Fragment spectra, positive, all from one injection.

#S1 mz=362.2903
173.1174, 100 = C9H17O3+
187.1327, 50 = C10H19O3+
109.1013, 47 = C8H13+
155.1069, 39 = C9H15O2+
277.2165, 25 = C18H29O2+
125.0961, 24 = C8H13O+
67.0546, 23 = C5H7+
97.1013, 21 = C7H13+
203.1270, 17 = C10H19O4+
107.0856, 14 = C8H11+
Result: Likely formula C19H36O5 ([M+NH4]+, ion C19H40NO5+). Likely class: Fatty Acyls. Eluted at 5.1 min.

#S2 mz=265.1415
265.1409, 100 = precursor
237.0656, 10
81.0701, 10 = C6H9+
95.0856, 9 = C7H11+
109.1011, 6 = C8H13+
95.0492, 6 = C6H7O+
93.0700, 6 = C7H9+
67.0546, 5 = C5H7+
109.0651, 5 = C7H9O+
233.1539, 4
Result: Likely formula C13H22O4 ([M+Na]+, ion C13H22NaO4+). Eluted at 5.0 min.

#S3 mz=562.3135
421.2951, 100 = C25H41O5+
347.2585, 57 = C22H35O3+
365.2698, 24 = C22H37O4+
439.3057, 21 = C25H43O6+
562.3113, 8 = precursor
319.2638, 7 = C21H35O2+
85.0650, 7 = C5H9O+
519.2721, 6 = C25H44O9P+
57.0704, 6 = C4H9+
263.2010, 5 = C17H27O2+
Result: Best ion formula, uncertain: C27H49NO9P+. The call may need more than this one scan. Eluted at 5.0 min.

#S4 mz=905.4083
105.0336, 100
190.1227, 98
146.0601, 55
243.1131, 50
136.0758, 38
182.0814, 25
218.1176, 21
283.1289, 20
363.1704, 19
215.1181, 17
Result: Low-mass fragments fit 136.0758 C8H10NO+. Often a marker: 136.0758 (tyrosine immonium); isomers are possible. No formula scored well. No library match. Eluted at 5.1 min.

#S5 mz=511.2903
219.1746, 100 = C15H23O+
275.2009, 18 = C18H27O2+
119.0856, 14 = C9H11+
85.0286, 13 = C4H5O2+
81.0701, 12 = C6H9+
133.1013, 12
105.0700, 12 = C8H9+
131.0858, 12 = C10H11+
93.0700, 11 = C7H9+
57.0340, 11 = C3H5O+
Result: Best ion formula, uncertain: C27H43O9+. Eluted at 5.0 min.

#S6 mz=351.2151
351.2142, 100 = precursor
93.0700, 31 = C7H9+
81.0701, 30 = C6H9+
95.0856, 25 = C7H11+
259.2057, 24 = C18H27O+
107.0856, 23 = C8H11+
135.1169, 22 = C10H15+
67.0546, 22 = C5H7+
121.1013, 21
277.2165, 20 = C18H29O2+
Result: Best ion formula, uncertain: C18H32NaO5+. This scan alone may not settle the call. Eluted at 5.2 min.

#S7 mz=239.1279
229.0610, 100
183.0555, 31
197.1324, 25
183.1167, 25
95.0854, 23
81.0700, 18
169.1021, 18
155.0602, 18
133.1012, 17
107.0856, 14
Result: Ion formula C13H19O4+; adduct and structure open. This scan alone may not settle the call. Eluted at 5.1 min.

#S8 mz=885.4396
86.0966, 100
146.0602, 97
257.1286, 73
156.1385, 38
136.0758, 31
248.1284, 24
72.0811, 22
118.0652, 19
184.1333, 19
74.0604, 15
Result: Low-mass fragments fit 156.1385 C9H18NO+, 136.0758 C8H10NO+, 118.0652 C8H8N+, 86.0966 C5H12N+, 74.0604 C3H8NO+, 72.0811 C4H10N+. Often a marker: 136.0758 (tyrosine immonium), 86.0966 (leucine or isoleucine immonium); isomers are possible. No formula scored well. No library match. Eluted at 5.1 min.

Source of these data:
Source given for the study: environmental samples
MS platform: Q Exactive
Preparation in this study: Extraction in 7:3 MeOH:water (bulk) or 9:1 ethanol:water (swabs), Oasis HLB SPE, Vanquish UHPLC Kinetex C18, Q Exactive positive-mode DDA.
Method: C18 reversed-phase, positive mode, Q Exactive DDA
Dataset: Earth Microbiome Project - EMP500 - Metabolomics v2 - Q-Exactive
